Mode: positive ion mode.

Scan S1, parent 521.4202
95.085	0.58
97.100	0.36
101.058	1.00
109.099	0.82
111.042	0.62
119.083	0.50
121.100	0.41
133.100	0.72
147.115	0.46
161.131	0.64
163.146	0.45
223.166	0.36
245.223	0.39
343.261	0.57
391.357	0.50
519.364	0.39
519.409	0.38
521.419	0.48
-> Best ion formula, uncertain: C32H57O5+. A better scan would help confirm this. Confidence 0.87. Eluted at 539 s.
Annotated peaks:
  95.085 C7H11+
  97.100 C7H13+
  101.058 C5H9O2+
  111.042 C6H7O2+
  119.083 C9H11+
  121.100 C9H13+
  133.100 C10H13+
  147.115 C11H15+
  161.131 C12H17+
  163.146 C12H19+
  223.166 C14H23O2+
  245.223 C18H29+
  391.357 C26H47O2+
  521.419 C32H57O5+ precursor

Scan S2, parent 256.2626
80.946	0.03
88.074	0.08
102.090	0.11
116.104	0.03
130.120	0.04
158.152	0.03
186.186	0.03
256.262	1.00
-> Likely amylamine-C11:0, CCCCCCCCCCC(=O)NCCCCC or a close isomer (C16H33NO, [M+H]+). Class: Fatty Acyls. Confidence 0.72. Eluted at 501 s.
Annotated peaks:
  88.074 C4H10NO+
  102.090 C5H12NO+
  130.120 C7H16NO+
  158.152 C9H20NO+
  256.262 C16H34NO+ precursor

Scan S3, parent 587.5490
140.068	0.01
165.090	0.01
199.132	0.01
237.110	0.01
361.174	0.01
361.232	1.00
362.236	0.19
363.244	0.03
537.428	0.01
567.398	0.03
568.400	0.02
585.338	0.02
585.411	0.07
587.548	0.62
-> The ion is C36H72N2NaO2+. This ion alone may not settle the call. Some main peaks are unassigned, so the spectrum may be mixed. Eluted at 545 s.

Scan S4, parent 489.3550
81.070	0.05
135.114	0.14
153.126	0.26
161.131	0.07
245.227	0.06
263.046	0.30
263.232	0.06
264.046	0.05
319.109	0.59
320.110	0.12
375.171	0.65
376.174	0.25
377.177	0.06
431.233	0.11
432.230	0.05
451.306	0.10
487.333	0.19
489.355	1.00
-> By mass alone: 161.131 C12H17+, 81.070 C6H9+. Eluted at 503 s.

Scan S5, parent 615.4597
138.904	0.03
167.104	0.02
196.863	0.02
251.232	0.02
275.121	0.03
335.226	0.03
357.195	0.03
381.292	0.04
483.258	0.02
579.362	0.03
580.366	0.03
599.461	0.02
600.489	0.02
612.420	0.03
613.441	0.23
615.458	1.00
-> Best ion formula, uncertain: C36H64NaO6+. A better scan would help confirm this. Eluted at 549 s.

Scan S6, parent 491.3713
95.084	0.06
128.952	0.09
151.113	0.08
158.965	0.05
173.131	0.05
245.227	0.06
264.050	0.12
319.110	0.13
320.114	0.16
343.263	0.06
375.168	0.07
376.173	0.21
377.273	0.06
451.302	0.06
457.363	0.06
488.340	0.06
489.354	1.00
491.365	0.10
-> Best ion formula, uncertain: C30H51O5+. Eluted at 502 s.

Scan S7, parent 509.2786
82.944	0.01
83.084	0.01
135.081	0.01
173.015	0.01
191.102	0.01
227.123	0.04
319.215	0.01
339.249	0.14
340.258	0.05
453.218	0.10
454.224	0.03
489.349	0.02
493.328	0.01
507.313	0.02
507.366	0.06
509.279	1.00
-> Best ion formula, uncertain: C29H43NaO4P+. This ion alone may not settle the call. Eluted at 497 s.

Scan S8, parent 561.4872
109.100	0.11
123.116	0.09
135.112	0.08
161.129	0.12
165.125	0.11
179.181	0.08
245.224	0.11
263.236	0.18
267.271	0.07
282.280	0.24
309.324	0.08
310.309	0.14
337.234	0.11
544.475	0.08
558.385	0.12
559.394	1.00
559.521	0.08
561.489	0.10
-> Best ion formula, uncertain: C36H65O4+. Eluted at 519 s.

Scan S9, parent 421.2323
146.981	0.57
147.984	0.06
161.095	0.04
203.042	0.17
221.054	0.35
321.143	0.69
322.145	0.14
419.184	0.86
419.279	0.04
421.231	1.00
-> Ion C18H39NaO7P+, likely [M+Na]+ of C18H39O7P; structure open. Class: Organic phosphoric acids and derivatives. Confidence 0.95. Eluted at 442 s.
Annotated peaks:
  146.981 C2H5NaO4P+
  161.095 C11H13O+
  203.042 C6H13NaO4P+
  321.143 C12H27NaO6P+
  421.231 C18H39NaO7P+ precursor
Possible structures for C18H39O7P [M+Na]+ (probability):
  Tri(butoxyethyl)phosphate, CCCCOCCOP(=O)(OCCOCCCC)OCCOCCCC (0.16)
  something else (0.84)

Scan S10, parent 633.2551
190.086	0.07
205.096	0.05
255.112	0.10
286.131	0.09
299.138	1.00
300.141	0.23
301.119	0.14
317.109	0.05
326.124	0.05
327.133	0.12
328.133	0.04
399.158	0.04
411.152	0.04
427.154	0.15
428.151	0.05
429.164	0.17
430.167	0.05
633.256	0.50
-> Best ion formula, uncertain: C33H37N4O9+. Confidence 0.66. Eluted at 348 s.
Annotated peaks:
  190.086 C11H12NO2+
  205.096 C11H13N2O2+
  255.112 C15H15N2O2+
  286.131 C19H16N3+
  411.152 C22H23N2O6+
  633.256 C33H37N4O9+ precursor

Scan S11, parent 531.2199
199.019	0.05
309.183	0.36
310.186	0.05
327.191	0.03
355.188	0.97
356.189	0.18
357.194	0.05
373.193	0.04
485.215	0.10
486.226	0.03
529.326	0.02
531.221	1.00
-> Ion C26H36NaO10+, likely [M+Na]+ of C26H36O10; structure open. Confidence 0.90. Eluted at 359 s.
Annotated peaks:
  199.019 C6H8NaO6+
  309.183 C21H25O2+
  531.221 C26H36NaO10+ precursor

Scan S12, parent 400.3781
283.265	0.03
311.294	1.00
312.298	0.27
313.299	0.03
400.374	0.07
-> [M]+ of C24H50NO3; a weak lead is 2-hydroxyethyl-dimethyl-(2-octadecanoyloxyethyl)azanium, CCCCCCCCCCCCCCCCCC(=O)OCC[N+](C)(C)CCO or something close to it. Confidence 0.59. Eluted at 498 s.
Annotated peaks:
  311.294 C20H39O2+
  400.374 C24H50NO3+ precursor
Possible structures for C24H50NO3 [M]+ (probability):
  2-hydroxyethyl-dimethyl-(2-octadecanoyloxyethyl)azanium, CCCCCCCCCCCCCCCCCC(=O)OCC[N+](C)(C)CCO (0.59)
  something else (0.41)

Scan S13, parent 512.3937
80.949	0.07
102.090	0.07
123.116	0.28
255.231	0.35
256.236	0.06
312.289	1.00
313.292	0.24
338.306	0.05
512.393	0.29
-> Ion C29H54NO6+, likely [M+H]+ of C29H53NO6; structure open. Confidence 0.75. Eluted at 439 s.
Annotated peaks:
  102.090 C5H12NO+
  123.116 C9H15+
  255.231 C16H31O2+
  312.289 C19H38NO2+
  512.393 C29H54NO6+ precursor
Possible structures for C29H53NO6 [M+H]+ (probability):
  CCCCCCCCCCCCCC(=O)OCCN1C(C)(C)CC(OC(=O)CCC(=O)O)CC1(C)C (in silico) (0.17)
  something else (0.83)

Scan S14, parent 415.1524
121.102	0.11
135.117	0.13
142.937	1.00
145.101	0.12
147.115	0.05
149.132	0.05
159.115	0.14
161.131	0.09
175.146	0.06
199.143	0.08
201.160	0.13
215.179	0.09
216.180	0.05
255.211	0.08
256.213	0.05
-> By mass alone: 161.131 C12H17+, 159.115 C12H15+, 149.132 C11H17+, 145.101 C11H13+, 135.117 C10H15+. Eluted at 314 s.

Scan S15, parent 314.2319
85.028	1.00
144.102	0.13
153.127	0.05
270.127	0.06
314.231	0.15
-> Best ion formula, uncertain: C17H32NO4+. Class: Fatty Acyls. Confidence 0.90. Eluted at 311 s.
Annotated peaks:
  85.028 C4H5O2+
  144.102 C7H14NO2+
  153.127 C10H17O+
  314.231 C17H32NO4+ precursor

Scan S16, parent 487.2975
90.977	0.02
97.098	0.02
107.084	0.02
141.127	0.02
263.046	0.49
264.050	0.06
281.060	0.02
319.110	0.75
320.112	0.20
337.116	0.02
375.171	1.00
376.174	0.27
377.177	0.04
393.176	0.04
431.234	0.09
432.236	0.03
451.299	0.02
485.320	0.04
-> Tentatively CC(C)(C)c1cc2c(c(C(C)(C)C)c1)OP(=O)(O)Oc1c(cc(C(C)(C)C)cc1C(C)(C)C)C2 (C29H43O4P, [M+H]+). Eluted at 498 s.

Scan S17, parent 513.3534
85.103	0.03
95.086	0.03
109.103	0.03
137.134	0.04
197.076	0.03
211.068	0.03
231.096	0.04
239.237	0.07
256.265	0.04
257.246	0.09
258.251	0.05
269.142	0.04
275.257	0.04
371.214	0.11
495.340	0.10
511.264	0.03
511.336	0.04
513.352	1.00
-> Best ion formula, uncertain: C30H50NaO5+. A better scan would help confirm this. Confidence 0.83. Eluted at 540 s.
Annotated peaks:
  95.086 C7H11+
  197.076 C8H14NaO4+
  231.096 C12H16NaO3+
  239.237 C16H31O+
  257.246 C16H33O2+
  275.257 C16H35O3+
  371.214 C21H32NaO4+
  495.340 C30H48NaO4+
  513.352 C30H50NaO5+ precursor
Possible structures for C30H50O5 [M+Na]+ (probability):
  Cycloastragenol, CC(C)(O)C1CCC(C)(C2C(O)CC3(C)C4CC(O)C5C(C)(C)C(O)CCC56CC46CCC23C)O1 (0.28)
  something else (0.72)

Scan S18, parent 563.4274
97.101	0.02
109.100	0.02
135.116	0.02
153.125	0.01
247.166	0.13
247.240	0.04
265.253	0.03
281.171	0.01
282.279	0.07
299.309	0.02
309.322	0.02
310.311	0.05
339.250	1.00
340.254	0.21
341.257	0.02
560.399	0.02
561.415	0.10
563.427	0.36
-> Best ion formula, uncertain: C32H60NaO6+. Confidence 0.59. Eluted at 544 s.

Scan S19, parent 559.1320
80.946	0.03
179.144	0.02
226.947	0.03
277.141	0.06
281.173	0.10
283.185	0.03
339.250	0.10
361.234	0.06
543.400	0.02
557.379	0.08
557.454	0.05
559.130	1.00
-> Likely siloxane background ion. A better scan would help confirm this. Confidence 0.93. Eluted at 542 s.

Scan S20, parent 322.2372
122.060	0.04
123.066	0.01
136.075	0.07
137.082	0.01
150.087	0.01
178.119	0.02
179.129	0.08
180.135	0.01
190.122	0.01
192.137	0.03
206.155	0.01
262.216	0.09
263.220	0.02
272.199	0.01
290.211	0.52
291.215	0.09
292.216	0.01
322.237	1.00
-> [M+H]+ of C19H31NO3; a weak lead is methyl 12-(5-hydroxy-6-methyl-2-pyridinyl)dodecanoate, COC(=O)CCCCCCCCCCCc1ccc(O)c(C)n1 or something close to it. Confidence 0.51. Eluted at 320 s.
Annotated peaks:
  122.060 C7H8NO+
  136.075 C8H10NO+
  192.137 C12H18NO+
  262.216 C17H28NO+
  290.211 C18H28NO2+
  322.237 C19H32NO3+ precursor
Possible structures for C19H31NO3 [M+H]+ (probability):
  methyl 12-(5-hydroxy-6-methyl-2-pyridinyl)dodecanoate, COC(=O)CCCCCCCCCCCc1ccc(O)c(C)n1 (0.27)
  something else (0.73)

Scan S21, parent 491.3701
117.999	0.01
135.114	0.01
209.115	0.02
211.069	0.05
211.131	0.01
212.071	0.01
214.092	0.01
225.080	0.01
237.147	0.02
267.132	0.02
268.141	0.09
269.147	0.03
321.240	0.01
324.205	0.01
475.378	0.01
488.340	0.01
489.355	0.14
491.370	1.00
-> Best ion formula, uncertain: C30H51O5+. A better scan would help confirm this. Eluted at 536 s.

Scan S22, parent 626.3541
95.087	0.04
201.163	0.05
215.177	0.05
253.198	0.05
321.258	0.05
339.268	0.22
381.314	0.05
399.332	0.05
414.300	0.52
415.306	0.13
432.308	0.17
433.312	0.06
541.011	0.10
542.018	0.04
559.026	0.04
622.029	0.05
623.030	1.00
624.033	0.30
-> Ion C32H52NO11+, likely [M+H]+ of C32H51NO11; structure open. Some main peaks are unassigned, so the spectrum may be mixed. Eluted at 321 s.

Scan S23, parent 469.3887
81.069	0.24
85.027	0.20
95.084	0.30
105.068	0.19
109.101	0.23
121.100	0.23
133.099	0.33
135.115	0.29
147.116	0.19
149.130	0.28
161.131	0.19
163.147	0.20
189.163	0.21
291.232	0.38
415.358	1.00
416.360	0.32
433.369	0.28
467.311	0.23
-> Best ion formula, uncertain: C28H53O5+. A better scan would help confirm this. Confidence 0.67. Eluted at 537 s.
Annotated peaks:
  81.069 C6H9+
  85.027 C4H5O2+
  95.084 C7H11+
  105.068 C8H9+
  109.101 C8H13+
  121.100 C9H13+
  133.099 C10H13+
  135.115 C10H15+
  147.116 C11H15+
  149.130 C11H17+
  161.131 C12H17+
  163.147 C12H19+
  189.163 C14H21+

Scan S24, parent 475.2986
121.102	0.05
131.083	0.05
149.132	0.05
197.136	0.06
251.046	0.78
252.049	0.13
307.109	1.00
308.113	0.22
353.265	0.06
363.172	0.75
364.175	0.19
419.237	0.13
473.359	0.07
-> Ion C28H44O4P+, likely [M+H]+ of C28H43O4P; structure open. Class: Organic phosphoric acids and derivatives. Confidence 0.90. Eluted at 509 s.
Annotated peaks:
  121.102 C9H13+
  149.132 C11H17+
  307.109 C16H20O4P+
  363.172 C20H28O4P+
Possible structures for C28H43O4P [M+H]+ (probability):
  bis(2,4-ditert-butylphenyl) hydrogen phosphate, CC(C)(C)c1ccc(OP(=O)(O)Oc2ccc(C(C)(C)C)cc2C(C)(C)C)c(C(C)(C)C)c1 (0.30)
  bis(2,6-ditert-butylphenyl) hydrogen phosphate, CC(C)(C)c1cccc(C(C)(C)C)c1OP(=O)(O)Oc1c(C(C)(C)C)cccc1C(C)(C)C (0.07)
  CC(C)(C)CC(C)(C)c1ccc(OP(=O)(O)Oc2ccc(C(C)(C)CC(C)(C)C)cc2)cc1 (0.04)
  bis(3,5-ditert-butylphenyl) hydrogen phosphate, CC(C)(C)c1cc(OP(=O)(O)Oc2cc(C(C)(C)C)cc(C(C)(C)C)c2)cc(C(C)(C)C)c1 (0.03)
  something else (0.56)

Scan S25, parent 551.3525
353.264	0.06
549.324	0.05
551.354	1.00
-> Ion C29H52NaO8+, likely [M+Na]+ of C29H52O8; structure open. This ion alone may not settle the call. Confidence 0.85. Eluted at 461 s.

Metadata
Species: Homo sapiens
MS platform: maXis
Preparation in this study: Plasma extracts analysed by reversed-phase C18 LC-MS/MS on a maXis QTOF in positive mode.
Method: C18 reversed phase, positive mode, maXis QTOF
Material: blood plasma
Study: ONR - Human-Plasma - QTOF
Tags: human, plasma
